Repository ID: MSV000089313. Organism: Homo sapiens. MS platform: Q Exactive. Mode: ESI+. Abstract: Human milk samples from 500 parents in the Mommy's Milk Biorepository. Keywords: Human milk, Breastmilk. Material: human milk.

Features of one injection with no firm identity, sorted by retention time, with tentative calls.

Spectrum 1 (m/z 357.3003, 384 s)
(121.1013) 100 "C9H13+";
(95.0856) 90 "C7H11+";
(81.0701) 89 "C6H9+";
(83.0857) 88 "C6H11+";
(135.1168) 83 "C10H15+";
(69.0703) 82 "C5H9+";
(265.2526) 78 "C18H33O+ (C3H8O3 lost)";
(247.2422) 68 "C18H31+ (C3H10O4 lost)";
(109.1012) 68 "C8H13+";
(97.1012) 57 "C7H13+";
(339.2896) 52 "C21H39O3+ (H2O lost)";
(67.0546) 51 "C5H7+";
(149.1327) 45 "C11H17+";
(57.0705) 43 "C4H9+";
(107.0855) 31 "C8H11+";
(93.0699) 30 "C7H9+";
(55.0548) 29 "C4H7+";
(111.1169) 27 "C8H15+";
(79.0545) 24 "C6H7+";
(97.0650) 22 "C6H9O+";
(123.1169) 21 "C9H15+";
(71.0858) 20 "C5H11+";
(340.2925) 20;
(266.2560) 17;
(165.1640) 15 "C12H21+ (C9H20O4 lost)";
(85.1013) 15 "C6H13+";
(111.0804) 13 "C7H11O+";
(153.1274) 13 "C10H17O+"
Call: Tentatively the lipid MG 18:1 (C21H40O4, [M+H]+).

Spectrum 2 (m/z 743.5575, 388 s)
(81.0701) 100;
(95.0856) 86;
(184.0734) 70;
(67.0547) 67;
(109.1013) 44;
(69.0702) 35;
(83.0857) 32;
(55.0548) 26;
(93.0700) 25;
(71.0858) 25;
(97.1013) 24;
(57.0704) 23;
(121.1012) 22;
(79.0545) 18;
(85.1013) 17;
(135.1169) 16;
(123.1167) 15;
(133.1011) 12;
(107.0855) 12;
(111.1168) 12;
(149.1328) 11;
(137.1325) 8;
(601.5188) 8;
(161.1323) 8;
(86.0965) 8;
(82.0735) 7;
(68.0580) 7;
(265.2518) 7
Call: Fragments with one fitting formula: 161.1323 C12H17+, 149.1328 C11H17+, 137.1325 C10H17+, 135.1169 C10H15+, 133.1011 C10H13+, 123.1167 C9H15+, 121.1012 C9H13+, 111.1168 C8H15+, 109.1013 C8H13+, 107.0855 C8H11+, 97.1013 C7H13+, 95.0856 C7H11+, 93.0700 C7H9+, 86.0965 C5H12N+, 85.1013 C6H13+, 83.0857 C6H11+, 81.0701 C6H9+, 79.0545 C6H7+, 71.0858 C5H11+, 69.0702 C5H9+, 67.0547 C5H7+, 57.0704 C4H9+. Formula candidates: C42H80O8P+ 0.19. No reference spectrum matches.

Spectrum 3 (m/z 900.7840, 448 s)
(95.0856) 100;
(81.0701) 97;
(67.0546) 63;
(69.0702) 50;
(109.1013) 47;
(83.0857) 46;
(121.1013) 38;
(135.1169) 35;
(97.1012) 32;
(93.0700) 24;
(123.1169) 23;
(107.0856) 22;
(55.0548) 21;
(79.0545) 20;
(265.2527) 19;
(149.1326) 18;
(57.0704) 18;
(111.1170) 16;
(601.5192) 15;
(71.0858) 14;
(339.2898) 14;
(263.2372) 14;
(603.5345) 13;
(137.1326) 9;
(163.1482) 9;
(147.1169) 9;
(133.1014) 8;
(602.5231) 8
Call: Fragments with one fitting formula: 163.1482 C12H19+, 149.1326 C11H17+, 147.1169 C11H15+, 137.1326 C10H17+, 135.1169 C10H15+, 133.1014 C10H13+, 123.1169 C9H15+, 121.1013 C9H13+, 111.1170 C8H15+, 109.1013 C8H13+, 107.0856 C8H11+, 97.1012 C7H13+, 95.0856 C7H11+, 93.0700 C7H9+, 83.0857 C6H11+, 81.0701 C6H9+, 79.0545 C6H7+, 71.0858 C5H11+, 69.0702 C5H9+, 67.0546 C5H7+, 57.0704 C4H9+. Formula: undetermined. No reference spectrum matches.

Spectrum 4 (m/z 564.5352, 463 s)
(262.2530) 100 "C18H32N+";
(264.2689) 13 "C18H34N+";
(263.2566) 13;
(250.2536) 8 "C17H32N+";
(280.2639) 7 "C18H34NO+";
(546.5223) 5;
(95.0856) 4 "C7H11+"
Call: Tentatively the lipid Cer 36:2;O2 (C36H69NO3, [M+H]+).

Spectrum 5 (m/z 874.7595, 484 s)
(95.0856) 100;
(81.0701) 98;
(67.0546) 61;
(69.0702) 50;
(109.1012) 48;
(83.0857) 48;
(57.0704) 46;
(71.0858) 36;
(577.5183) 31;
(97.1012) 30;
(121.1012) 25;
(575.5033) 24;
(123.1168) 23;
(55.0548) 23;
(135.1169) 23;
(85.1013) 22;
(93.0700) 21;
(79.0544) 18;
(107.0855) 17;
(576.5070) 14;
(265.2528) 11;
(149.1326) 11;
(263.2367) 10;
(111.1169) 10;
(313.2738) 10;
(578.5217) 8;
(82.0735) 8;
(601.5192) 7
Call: Fragments with one fitting formula: 149.1326 C11H17+, 135.1169 C10H15+, 123.1168 C9H15+, 121.1012 C9H13+, 111.1169 C8H15+, 109.1012 C8H13+, 107.0855 C8H11+, 97.1012 C7H13+, 95.0856 C7H11+, 93.0700 C7H9+, 85.1013 C6H13+, 83.0857 C6H11+, 81.0701 C6H9+, 79.0544 C6H7+, 71.0858 C5H11+, 69.0702 C5H9+, 67.0546 C5H7+, 57.0704 C4H9+. Formula: undetermined. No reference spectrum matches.
